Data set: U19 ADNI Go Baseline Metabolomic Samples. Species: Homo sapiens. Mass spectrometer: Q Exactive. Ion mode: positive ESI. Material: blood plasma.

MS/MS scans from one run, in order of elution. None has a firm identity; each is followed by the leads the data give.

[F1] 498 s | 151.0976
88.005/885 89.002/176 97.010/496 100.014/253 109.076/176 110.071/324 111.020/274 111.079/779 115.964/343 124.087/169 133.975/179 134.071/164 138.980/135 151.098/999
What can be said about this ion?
Composition C7H11N4+; not identified further. This scan alone may not settle the call.

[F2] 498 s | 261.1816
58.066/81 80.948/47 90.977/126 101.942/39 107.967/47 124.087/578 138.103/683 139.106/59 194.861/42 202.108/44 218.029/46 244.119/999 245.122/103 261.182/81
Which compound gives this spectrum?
Low-mass fragments fit 138.103 C7H12N3+, 124.087 C6H10N3+.

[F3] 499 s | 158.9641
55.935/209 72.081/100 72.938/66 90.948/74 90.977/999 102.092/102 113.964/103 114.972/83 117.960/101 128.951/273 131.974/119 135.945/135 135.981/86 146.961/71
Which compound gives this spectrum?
Likely inorganic or metal-containing ion. (p = 0.80)
